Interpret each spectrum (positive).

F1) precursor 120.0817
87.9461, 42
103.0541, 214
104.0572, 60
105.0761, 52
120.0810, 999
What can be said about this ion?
Ion formula probably C8H10N+. Estimated probability 0.87. Observed at 589 s.
Peak formulas, by exact mass: 103.0541 = C8H7+ (NH3 lost); 120.0810 = precursor

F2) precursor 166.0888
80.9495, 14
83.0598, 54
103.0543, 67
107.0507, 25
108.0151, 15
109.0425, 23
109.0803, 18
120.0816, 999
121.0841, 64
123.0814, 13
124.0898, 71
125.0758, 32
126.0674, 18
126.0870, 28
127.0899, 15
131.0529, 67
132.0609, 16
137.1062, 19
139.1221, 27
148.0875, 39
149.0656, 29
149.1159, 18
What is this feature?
Ion formula probably C6H16NO2S+. This scan alone may not settle the call. Observed at 591 s.

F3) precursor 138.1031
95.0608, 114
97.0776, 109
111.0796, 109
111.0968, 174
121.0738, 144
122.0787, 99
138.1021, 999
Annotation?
Ion formula probably C7H12N3+. Observed at 595 s.

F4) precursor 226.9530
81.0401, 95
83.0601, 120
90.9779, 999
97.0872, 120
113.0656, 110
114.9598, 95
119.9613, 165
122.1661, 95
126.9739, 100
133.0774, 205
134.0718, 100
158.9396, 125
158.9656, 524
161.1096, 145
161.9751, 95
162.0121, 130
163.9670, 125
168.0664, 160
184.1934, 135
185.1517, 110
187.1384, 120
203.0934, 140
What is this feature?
Probably not a sample metabolite as such: salt cluster ion, C3H3O6Na4+. This scan alone may not settle the call. Estimated probability 0.95. Observed at 595 s.

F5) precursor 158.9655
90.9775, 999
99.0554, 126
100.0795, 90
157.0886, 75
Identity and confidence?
Probably not a sample metabolite as such: salt cluster ion, C2H2O4Na3+. This scan alone may not settle the call. Estimated probability 0.66. Observed at 595 s.

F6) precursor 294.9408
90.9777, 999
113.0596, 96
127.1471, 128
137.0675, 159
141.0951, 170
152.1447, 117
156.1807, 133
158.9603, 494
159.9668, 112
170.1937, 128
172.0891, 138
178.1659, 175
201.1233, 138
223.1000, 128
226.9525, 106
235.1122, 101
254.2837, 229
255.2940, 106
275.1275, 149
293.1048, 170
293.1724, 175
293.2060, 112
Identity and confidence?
Likely inorganic or metal-containing ion. This scan alone may not settle the call. Estimated probability 0.76. Observed at 596 s.

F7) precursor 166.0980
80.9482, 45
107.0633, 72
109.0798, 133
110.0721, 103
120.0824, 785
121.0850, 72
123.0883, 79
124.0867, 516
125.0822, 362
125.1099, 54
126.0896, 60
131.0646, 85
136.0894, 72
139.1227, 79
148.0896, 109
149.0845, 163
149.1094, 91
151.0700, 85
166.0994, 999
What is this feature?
Composition C8H12N3O+; not identified further. This scan alone may not settle the call. Observed at 597 s.

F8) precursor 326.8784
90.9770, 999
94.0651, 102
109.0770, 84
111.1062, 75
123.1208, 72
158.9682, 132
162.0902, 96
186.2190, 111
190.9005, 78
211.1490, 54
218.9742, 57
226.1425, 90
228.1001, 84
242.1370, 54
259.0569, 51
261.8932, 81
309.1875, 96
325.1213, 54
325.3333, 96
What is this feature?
Probably not a sample metabolite as such: salt cluster ion, C2H4O4Cl2F3Na3K+. This scan alone may not settle the call. Estimated probability 0.92. Observed at 597 s.

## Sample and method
Source given for the study: Homo sapiens
Acquired on: maXis
Study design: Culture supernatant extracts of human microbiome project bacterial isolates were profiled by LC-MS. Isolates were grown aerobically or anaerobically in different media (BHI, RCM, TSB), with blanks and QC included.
Run details: strain: Coprobacillus sp. D6 (29 1); method: C18 reverse phase, positive ESI, maXis Impact HD; medium: tryptic soy broth; material: culture supernatant; extract: SPE, 100% methanol elution; setting: anaerobic
Dataset: HMP cultures full set
MassIVE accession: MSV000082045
